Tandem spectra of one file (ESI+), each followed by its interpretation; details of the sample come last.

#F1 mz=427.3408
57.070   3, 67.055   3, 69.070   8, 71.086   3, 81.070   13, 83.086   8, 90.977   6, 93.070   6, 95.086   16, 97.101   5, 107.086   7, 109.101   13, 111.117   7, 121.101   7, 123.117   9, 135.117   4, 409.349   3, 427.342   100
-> Small ions: 123.117 C9H15+, 109.101 C8H13+, 95.086 C7H11+, 83.086 C6H11+, 81.070 C6H9+. Ranked ion formulas (unconfirmed): C25H47O5+ (score 0.64, explains 91%). The first would be C25H46O5 as [M+H]+. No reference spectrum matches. Eluted at 5.4 min.

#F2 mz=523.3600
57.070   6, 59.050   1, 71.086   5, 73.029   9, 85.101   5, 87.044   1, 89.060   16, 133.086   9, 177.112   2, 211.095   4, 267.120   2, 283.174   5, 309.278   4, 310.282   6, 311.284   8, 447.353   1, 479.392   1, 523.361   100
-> Ion formula probably C28H52NaO7+. Eluted at 5.4 min.

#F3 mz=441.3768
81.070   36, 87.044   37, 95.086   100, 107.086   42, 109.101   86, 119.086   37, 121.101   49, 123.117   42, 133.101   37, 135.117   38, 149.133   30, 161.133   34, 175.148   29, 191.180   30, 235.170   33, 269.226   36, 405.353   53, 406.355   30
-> Small ions: 123.117 C9H15+, 121.101 C9H13+, 109.101 C8H13+, 107.086 C8H11+, 95.086 C7H11+. No confident formula. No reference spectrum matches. Eluted at 5.3 min.

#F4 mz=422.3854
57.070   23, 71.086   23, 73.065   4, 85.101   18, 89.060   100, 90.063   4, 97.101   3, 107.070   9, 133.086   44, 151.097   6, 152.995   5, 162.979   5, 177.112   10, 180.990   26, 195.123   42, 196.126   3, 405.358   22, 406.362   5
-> Neutral losses: NH3 to 405.358. Tentatively 2-[2-[2-(2-pentadecoxyethoxy)ethoxy]ethoxy]ethanol, CCCCCCCCCCCCCCCOCCOCCOCCOCCO or a related isomer (C23H48O5, [M+NH4]+). Likely class: Organooxygen compounds. Eluted at 5.4 min.
Candidates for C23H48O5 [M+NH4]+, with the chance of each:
2-[2-[2-(2-pentadecoxyethoxy)ethoxy]ethoxy]ethanol, CCCCCCCCCCCCCCCOCCOCCOCCOCCO (51%)
other (49%)

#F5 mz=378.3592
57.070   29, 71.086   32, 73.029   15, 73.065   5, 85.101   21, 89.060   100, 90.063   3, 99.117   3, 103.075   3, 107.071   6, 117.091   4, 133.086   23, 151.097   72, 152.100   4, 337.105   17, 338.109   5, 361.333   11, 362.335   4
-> Neutral losses: NH3 to 361.333. Tentatively 2-[2-(2-pentadecoxyethoxy)ethoxy]ethanol, CCCCCCCCCCCCCCCOCCOCCOCCO or a related isomer (C21H44O4, [M+NH4]+). Likely class: Organooxygen compounds. Eluted at 5.4 min.
Candidates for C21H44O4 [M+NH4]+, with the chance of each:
2-[2-(2-pentadecoxyethoxy)ethoxy]ethanol, CCCCCCCCCCCCCCCOCCOCCOCCO (69%)
other (31%)

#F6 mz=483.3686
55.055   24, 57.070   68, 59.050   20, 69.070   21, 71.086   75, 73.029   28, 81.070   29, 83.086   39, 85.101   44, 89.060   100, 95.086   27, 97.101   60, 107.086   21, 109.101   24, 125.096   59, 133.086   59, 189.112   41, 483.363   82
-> Small ions: 97.101 C7H13+, 89.060 C4H9O2+, 85.101 C6H13+, 71.086 C5H11+, 57.070 C4H9+. Ranked ion formulas (unconfirmed): C28H51O6+ (score 0.75, explains 96%). The first would be C28H50O6 as [M+H]+. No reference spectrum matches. Eluted at 5.4 min.

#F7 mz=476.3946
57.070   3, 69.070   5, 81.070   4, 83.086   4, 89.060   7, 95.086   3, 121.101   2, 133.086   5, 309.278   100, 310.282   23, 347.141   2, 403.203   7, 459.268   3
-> The ion is C26H54NO6+. A better scan would help confirm this. Much of the strong signal is not assigned to this ion. Eluted at 5.4 min.

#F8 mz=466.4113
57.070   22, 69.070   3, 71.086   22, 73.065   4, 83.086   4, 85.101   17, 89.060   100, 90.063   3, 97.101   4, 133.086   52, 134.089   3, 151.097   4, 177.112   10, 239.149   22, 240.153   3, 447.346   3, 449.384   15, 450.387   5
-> Neutral losses: NH3 to 449.384. Tentatively CCCCCCCCCCCCCCCOCCOCCOCCOCCOCCO or a related isomer (C25H52O6, [M+NH4]+). Likely class: Organooxygen compounds. Eluted at 5.3 min.
Candidates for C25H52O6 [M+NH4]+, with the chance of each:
CCCCCCCCCCCCCCCOCCOCCOCCOCCOCCO (55%)
other (45%)

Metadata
Sample origin: Homo sapiens
Acquired on: Q Exactive
Study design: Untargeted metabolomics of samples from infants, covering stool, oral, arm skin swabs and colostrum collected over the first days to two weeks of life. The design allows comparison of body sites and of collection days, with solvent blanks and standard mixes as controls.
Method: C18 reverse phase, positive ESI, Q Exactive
Extract: ethanol-water (9:1)
Material: feces
Time: day 3
Keywords: SEED, untargeted metabolomics, fecal
MassIVE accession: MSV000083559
